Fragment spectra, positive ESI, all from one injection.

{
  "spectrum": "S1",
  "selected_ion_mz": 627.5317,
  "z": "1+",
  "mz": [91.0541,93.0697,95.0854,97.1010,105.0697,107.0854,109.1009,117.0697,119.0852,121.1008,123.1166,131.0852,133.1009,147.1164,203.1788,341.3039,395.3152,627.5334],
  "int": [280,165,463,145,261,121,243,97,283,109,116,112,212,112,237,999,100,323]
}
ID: Best ion formula, uncertain: C41H71O4+. tR 2965 s.
Annotated peaks: m/z 91.0541 C7H7+ | m/z 93.0697 C7H9+ | m/z 95.0854 C7H11+ | m/z 97.1010 C7H13+ | m/z 105.0697 C8H9+ | m/z 107.0854 C8H11+ | m/z 109.1009 C8H13+ | m/z 117.0697 C9H9+ | m/z 119.0852 C9H11+ | m/z 121.1008 C9H13+ | m/z 123.1166 C9H15+ | m/z 131.0852 C10H11+ | m/z 133.1009 C10H13+ | m/z 147.1164 C11H15+ | m/z 203.1788 C15H23+ | m/z 341.3039 C21H41O3+ | m/z 395.3152 C24H43O4+ | m/z 627.5334 C41H71O4+ (precursor)

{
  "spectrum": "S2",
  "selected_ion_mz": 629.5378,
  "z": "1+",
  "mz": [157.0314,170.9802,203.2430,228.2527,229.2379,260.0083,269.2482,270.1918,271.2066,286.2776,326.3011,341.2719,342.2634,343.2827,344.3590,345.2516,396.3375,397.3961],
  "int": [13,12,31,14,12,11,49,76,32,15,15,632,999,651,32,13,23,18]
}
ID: Best ion formula, uncertain: C41H71O4+. What was isolated is the M+2 isotope of that ion. tR 2967 s.

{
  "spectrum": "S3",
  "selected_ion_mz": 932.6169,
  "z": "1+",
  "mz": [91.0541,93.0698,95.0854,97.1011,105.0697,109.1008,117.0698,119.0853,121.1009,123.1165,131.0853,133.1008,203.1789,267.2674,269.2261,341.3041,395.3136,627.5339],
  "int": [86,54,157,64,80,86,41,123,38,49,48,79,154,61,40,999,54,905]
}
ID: Low-mass fragments fit 133.1008 C10H13+, 119.0853 C9H11+, 109.1008 C8H13+, 105.0697 C8H9+, 97.1011 C7H13+, 95.0854 C7H11+, 93.0698 C7H9+, 91.0541 C7H7+. tR 2978 s.

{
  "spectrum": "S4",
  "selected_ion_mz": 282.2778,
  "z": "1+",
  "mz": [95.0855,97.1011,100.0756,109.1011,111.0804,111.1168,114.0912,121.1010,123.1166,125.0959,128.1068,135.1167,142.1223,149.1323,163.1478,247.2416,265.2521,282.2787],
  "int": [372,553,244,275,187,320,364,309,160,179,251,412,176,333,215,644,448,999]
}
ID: Tentatively the lipid FA 18:1 amide (C18H35NO, [M+H]+). Confidence 0.53. tR 2985 s.
Annotated peaks: m/z 95.0855 C7H11+ | m/z 97.1011 C7H13+ | m/z 100.0756 C5H10NO+ | m/z 109.1011 C8H13+ | m/z 111.0804 C7H11O+ | m/z 111.1168 C8H15+ | m/z 114.0912 C6H12NO+ | m/z 121.1010 C9H13+ | m/z 123.1166 C9H15+ | m/z 125.0959 C8H13O+ | m/z 128.1068 C7H14NO+ | m/z 135.1167 C10H15+ | m/z 142.1223 C8H16NO+ | m/z 149.1323 C11H17+ | m/z 247.2416 C18H31+ | m/z 265.2521 C18H33O+ | m/z 282.2787 C18H36NO+ (precursor)

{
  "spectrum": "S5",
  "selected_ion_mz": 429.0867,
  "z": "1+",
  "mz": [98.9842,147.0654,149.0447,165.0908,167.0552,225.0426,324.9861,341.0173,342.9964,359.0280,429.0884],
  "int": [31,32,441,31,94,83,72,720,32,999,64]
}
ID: Likely siloxane background ion. Confidence 0.95. tR 2987 s.

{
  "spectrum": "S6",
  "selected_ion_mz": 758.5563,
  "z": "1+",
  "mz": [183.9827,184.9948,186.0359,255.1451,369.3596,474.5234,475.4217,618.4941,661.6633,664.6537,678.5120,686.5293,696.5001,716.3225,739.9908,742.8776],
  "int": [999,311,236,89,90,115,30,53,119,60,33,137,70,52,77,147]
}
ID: Candidate ion formulas, none certain: C42H82NO6P2+, score 0.08. tR 2992 s.

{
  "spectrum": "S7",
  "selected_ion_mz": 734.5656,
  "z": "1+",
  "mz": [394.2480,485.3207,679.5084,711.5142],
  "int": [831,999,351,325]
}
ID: Tentatively the lipid PE 35:0 (C40H80NO8P, [M+H]+). Confidence 0.52. tR 3018 s.
Annotated peaks: m/z 394.2480 C22H37NO3P+ | m/z 485.3207 C23H50O8P+

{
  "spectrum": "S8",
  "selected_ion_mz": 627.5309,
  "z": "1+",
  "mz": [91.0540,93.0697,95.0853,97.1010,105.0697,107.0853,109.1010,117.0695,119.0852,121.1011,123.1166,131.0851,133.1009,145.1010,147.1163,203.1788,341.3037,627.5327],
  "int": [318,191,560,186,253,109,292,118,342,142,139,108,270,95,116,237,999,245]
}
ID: Best ion formula, uncertain: C41H71O4+. tR 3026 s.
Annotated peaks: m/z 91.0540 C7H7+ | m/z 93.0697 C7H9+ | m/z 95.0853 C7H11+ | m/z 97.1010 C7H13+ | m/z 105.0697 C8H9+ | m/z 107.0853 C8H11+ | m/z 109.1010 C8H13+ | m/z 117.0695 C9H9+ | m/z 119.0852 C9H11+ | m/z 121.1011 C9H13+ | m/z 123.1166 C9H15+ | m/z 131.0851 C10H11+ | m/z 133.1009 C10H13+ | m/z 145.1010 C11H13+ | m/z 147.1163 C11H15+ | m/z 203.1788 C15H23+ | m/z 341.3037 C21H41O3+ | m/z 627.5327 C41H71O4+ (precursor)

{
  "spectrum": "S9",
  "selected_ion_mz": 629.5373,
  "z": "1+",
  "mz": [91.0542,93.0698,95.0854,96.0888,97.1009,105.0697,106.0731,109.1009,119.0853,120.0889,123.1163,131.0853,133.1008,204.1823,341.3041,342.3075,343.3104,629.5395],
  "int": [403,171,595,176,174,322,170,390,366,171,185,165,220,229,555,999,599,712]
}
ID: Best ion formula, uncertain: C41H71O4+. What was isolated is the M+2 isotope of that ion. Confidence 0.75. tR 3027 s.

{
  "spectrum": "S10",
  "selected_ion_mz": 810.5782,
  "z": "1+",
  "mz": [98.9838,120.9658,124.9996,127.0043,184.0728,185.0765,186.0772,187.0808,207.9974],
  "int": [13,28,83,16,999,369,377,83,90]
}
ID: Tentatively the lipid PE 40:6 (C45H78NO8P, [M+NH4]+). What was isolated is the M+1 isotope of that ion. Confidence 0.60. tR 3031 s.

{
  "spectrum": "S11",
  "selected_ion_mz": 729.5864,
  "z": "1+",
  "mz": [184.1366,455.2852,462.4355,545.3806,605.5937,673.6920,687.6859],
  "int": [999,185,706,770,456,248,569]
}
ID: C41H82N2O6P+; most likely C41H81N2O6P as [M+H]+. No structure assigned. A better scan would help confirm this. Confidence 0.75. tR 3034 s.
Annotated peaks: m/z 605.5937 C39H77N2O2+

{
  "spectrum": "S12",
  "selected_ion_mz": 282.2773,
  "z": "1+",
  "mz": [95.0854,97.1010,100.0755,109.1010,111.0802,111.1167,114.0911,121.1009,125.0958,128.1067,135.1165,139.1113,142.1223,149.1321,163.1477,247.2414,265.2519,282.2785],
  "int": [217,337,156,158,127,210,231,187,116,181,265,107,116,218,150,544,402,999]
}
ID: Tentatively the lipid FA 18:1 amide (C18H35NO, [M+H]+). Confidence 0.53. tR 3046 s.
Annotated peaks: m/z 95.0854 C7H11+ | m/z 97.1010 C7H13+ | m/z 100.0755 C5H10NO+ | m/z 109.1010 C8H13+ | m/z 111.0802 C7H11O+ | m/z 111.1167 C8H15+ | m/z 114.0911 C6H12NO+ | m/z 121.1009 C9H13+ | m/z 125.0958 C8H13O+ | m/z 128.1067 C7H14NO+ | m/z 135.1165 C10H15+ | m/z 139.1113 C9H15O+ | m/z 142.1223 C8H16NO+ | m/z 149.1321 C11H17+ | m/z 247.2414 C18H31+ | m/z 265.2519 C18H33O+ | m/z 282.2785 C18H36NO+ (precursor)

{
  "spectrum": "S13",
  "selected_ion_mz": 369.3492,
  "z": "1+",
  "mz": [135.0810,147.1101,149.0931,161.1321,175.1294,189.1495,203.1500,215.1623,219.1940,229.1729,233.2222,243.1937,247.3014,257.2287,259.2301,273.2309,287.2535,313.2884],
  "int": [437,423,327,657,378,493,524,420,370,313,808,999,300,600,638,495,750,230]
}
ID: The ion is C27H45+. A better scan would help confirm this. Some main peaks are unassigned, so the spectrum may be mixed. tR 3060 s.

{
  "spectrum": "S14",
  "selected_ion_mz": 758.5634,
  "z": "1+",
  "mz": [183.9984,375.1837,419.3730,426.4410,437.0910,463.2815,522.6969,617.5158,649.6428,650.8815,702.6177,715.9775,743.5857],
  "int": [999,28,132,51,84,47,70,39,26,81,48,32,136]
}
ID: Best ion formula, uncertain: C42H81NO8P+. A better scan would help confirm this. tR 3066 s.

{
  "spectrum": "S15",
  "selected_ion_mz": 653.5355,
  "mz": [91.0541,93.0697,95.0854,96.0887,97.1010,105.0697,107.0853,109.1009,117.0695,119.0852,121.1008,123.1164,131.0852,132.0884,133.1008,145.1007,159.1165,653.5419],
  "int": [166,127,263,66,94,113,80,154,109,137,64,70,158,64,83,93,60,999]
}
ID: Low-mass fragments fit 159.1165 C12H15+, 145.1007 C11H13+, 133.1008 C10H13+, 131.0852 C10H11+, 123.1164 C9H15+, 121.1008 C9H13+, 119.0852 C9H11+, 117.0695 C9H9+, 109.1009 C8H13+, 107.0853 C8H11+, 105.0697 C8H9+, 97.1010 C7H13+, 95.0854 C7H11+, 93.0697 C7H9+, 91.0541 C7H7+. tR 3066 s.

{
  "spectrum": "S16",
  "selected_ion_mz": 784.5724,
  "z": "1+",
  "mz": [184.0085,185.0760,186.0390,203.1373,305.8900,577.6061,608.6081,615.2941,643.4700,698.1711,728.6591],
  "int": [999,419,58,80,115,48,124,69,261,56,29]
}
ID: Best ion formula, uncertain: C44H81NO8P+. What was isolated is the M+2 isotope of that ion. tR 3069 s.

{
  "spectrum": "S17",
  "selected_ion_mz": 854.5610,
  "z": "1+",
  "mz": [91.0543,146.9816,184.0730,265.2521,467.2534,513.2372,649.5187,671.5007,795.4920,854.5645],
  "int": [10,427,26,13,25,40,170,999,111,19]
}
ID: C48H82NNaO8P+; most likely C48H82NO8P as [M+Na]+. No structure assigned. Likely class: Glycerophospholipids. Confidence 0.87. tR 3084 s.
Annotated peaks: m/z 146.9816 C2H5NaO4P+ | m/z 795.4920 C45H73NaO8P+ | m/z 854.5645 C48H82NNaO8P+ (precursor)

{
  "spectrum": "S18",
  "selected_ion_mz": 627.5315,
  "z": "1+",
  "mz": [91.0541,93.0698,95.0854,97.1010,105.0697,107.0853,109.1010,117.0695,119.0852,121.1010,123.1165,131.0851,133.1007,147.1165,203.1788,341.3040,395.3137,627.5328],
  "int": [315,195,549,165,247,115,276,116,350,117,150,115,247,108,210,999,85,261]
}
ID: Best ion formula, uncertain: C41H71O4+. tR 3088 s.
Annotated peaks: m/z 91.0541 C7H7+ | m/z 93.0698 C7H9+ | m/z 95.0854 C7H11+ | m/z 97.1010 C7H13+ | m/z 105.0697 C8H9+ | m/z 107.0853 C8H11+ | m/z 109.1010 C8H13+ | m/z 117.0695 C9H9+ | m/z 119.0852 C9H11+ | m/z 121.1010 C9H13+ | m/z 123.1165 C9H15+ | m/z 131.0851 C10H11+ | m/z 133.1007 C10H13+ | m/z 147.1165 C11H15+ | m/z 203.1788 C15H23+ | m/z 341.3040 C21H41O3+ | m/z 395.3137 C24H43O4+ | m/z 627.5328 C41H71O4+ (precursor)

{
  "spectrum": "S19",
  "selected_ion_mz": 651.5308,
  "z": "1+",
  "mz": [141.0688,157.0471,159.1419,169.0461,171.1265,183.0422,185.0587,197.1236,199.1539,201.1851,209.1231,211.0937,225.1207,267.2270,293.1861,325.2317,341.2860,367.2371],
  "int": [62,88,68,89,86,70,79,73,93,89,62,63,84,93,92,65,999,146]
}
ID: The ion is C43H71O4+. A better scan would help confirm this. tR 3108 s.

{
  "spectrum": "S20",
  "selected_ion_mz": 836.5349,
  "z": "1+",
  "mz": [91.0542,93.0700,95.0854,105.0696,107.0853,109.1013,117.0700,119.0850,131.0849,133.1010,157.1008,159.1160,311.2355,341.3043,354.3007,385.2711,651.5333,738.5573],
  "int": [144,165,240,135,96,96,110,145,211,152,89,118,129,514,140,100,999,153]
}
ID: Tentatively the lipid PS 40:6 (C46H78NO10P, [M+H]+). A better scan would help confirm this. Confidence 0.57. tR 3111 s.
Annotated peaks: m/z 91.0542 C7H7+ | m/z 93.0700 C7H9+ | m/z 95.0854 C7H11+ | m/z 105.0696 C8H9+ | m/z 107.0853 C8H11+ | m/z 109.1013 C8H13+ | m/z 117.0700 C9H9+ | m/z 119.0850 C9H11+ | m/z 131.0849 C10H11+ | m/z 133.1010 C10H13+ | m/z 157.1008 C12H13+ | m/z 159.1160 C12H15+ | m/z 341.3043 C21H41O3+ | m/z 354.3007 C21H40NO3+ | m/z 738.5573 C43H79O7P+•

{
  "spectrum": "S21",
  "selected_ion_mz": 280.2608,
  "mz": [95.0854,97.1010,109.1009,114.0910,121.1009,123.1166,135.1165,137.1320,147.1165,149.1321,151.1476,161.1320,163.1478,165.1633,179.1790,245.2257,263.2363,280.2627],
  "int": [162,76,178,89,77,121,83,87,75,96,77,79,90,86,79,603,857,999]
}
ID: Tentatively the lipid FA 18:2 amide (C18H33NO, [M+H]+). A better scan would help confirm this. Confidence 0.55. tR 3112 s.
Annotated peaks: m/z 95.0854 C7H11+ | m/z 97.1010 C7H13+ | m/z 109.1009 C8H13+ | m/z 114.0910 C6H12NO+ | m/z 121.1009 C9H13+ | m/z 123.1166 C9H15+ | m/z 135.1165 C10H15+ | m/z 137.1320 C10H17+ | m/z 147.1165 C11H15+ | m/z 149.1321 C11H17+ | m/z 151.1476 C11H19+ | m/z 163.1478 C12H19+ | m/z 165.1633 C12H21+ | m/z 179.1790 C13H23+ | m/z 245.2257 C18H29+ | m/z 263.2363 C18H31O+ | m/z 280.2627 C18H34NO+ (precursor)

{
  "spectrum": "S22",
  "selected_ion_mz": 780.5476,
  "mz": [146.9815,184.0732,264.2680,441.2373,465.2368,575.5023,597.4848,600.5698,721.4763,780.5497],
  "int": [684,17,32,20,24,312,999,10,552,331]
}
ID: C42H80NNaO8P+; most likely C42H80NO8P as [M+Na]+. No structure assigned. Confidence 0.83. tR 3116 s.
Annotated peaks: m/z 146.9815 C2H5NaO4P+ | m/z 721.4763 C39H71NaO8P+ | m/z 780.5497 C42H80NNaO8P+ (precursor)

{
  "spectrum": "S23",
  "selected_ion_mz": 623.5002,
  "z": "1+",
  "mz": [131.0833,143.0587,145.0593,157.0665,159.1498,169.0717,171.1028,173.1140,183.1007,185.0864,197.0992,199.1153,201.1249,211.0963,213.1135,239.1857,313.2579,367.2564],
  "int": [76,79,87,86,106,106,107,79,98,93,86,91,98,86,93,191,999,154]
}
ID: The ion is C41H67O4+. A better scan would help confirm this. Some main peaks are unassigned, so the spectrum may be mixed. tR 3121 s.

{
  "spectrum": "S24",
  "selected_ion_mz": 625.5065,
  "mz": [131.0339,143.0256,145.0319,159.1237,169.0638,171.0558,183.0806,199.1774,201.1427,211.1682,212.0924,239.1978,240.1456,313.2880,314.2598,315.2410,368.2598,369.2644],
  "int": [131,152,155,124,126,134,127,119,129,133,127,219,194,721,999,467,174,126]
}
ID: Low-mass fragments fit 159.1237 C6H15N4O+. tR 3138 s.

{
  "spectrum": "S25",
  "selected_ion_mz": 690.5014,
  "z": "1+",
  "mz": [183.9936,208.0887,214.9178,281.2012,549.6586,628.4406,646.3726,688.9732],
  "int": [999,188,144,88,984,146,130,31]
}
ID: The ion is C37H73NO8P+. A better scan would help confirm this. tR 3141 s.

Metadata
Sample origin: Mus musculus
Mass spectrometer: LTQ Orbitrap Velos
Extract: MPLEx chloroform/methanol, lipid phase
Time: 2 days
Material: brain cortex
Method: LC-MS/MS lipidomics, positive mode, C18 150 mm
Treatment: mock (PBS)
Strain: C57BL/6J
Dataset: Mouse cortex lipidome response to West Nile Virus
Tags: omics, lipidomics, WNV
